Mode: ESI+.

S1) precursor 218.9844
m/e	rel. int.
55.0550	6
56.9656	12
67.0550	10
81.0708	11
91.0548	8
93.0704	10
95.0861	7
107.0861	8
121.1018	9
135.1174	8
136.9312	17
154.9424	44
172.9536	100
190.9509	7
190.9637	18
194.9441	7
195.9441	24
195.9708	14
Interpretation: Likely inorganic or metal-containing ion. This scan alone may not settle the call. RT = 1.9 min

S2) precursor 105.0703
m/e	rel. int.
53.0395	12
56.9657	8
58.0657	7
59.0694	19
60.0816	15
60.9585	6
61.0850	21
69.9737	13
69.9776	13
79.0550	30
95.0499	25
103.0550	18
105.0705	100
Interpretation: Ion formula C8H9+; adduct and structure open. RT = 2.0 min

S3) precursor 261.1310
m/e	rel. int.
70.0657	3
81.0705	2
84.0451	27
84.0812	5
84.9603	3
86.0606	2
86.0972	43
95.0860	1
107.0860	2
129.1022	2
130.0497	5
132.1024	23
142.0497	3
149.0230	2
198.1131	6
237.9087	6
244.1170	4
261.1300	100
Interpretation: Likely inorganic or metal-containing ion. This scan alone may not settle the call. RT = 2.0 min

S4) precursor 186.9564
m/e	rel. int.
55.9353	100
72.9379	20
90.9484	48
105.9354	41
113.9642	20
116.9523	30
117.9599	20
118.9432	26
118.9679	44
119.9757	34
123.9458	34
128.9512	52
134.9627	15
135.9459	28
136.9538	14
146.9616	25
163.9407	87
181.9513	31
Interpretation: Likely inorganic or metal-containing ion. RT = 1.9 min

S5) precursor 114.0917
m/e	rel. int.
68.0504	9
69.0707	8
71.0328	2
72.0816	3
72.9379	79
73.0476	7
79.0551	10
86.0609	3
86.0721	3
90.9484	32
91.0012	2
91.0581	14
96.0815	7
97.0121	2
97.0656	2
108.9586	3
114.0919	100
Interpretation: C6H12NO+; most likely C6H11NO as [M+H]+. No structure assigned. RT = 2.0 min

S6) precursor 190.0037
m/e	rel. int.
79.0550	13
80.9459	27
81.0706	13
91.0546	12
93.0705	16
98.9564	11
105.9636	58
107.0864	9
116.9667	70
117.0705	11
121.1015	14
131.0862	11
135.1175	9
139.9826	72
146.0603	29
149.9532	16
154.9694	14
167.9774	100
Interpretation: Likely inorganic or metal-containing ion. This scan alone may not settle the call. RT = 1.9 min

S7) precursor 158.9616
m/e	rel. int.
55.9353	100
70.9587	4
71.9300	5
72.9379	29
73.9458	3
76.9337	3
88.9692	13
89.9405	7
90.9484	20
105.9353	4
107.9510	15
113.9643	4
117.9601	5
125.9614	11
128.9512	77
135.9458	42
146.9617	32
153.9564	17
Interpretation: Likely inorganic or metal-containing ion. RT = 2.0 min

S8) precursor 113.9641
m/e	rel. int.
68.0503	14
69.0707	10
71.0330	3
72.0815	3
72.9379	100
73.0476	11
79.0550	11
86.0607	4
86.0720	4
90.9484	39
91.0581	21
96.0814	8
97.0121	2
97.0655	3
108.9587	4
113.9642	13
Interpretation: Reads as iron adduct ion (FeC2H4NO+). RT = 2.0 min

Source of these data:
Source: Mus musculus
Mass spectrometer: Q Exactive Plus
Preparation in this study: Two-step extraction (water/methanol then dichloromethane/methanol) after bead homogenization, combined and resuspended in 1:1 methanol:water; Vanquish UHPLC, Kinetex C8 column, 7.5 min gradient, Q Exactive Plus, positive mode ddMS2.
Material: lung tissue
Health: healthy
Treatment: uninfected control
Latitude and longitude as deposited: 35.19 N, 97.44 W
Method: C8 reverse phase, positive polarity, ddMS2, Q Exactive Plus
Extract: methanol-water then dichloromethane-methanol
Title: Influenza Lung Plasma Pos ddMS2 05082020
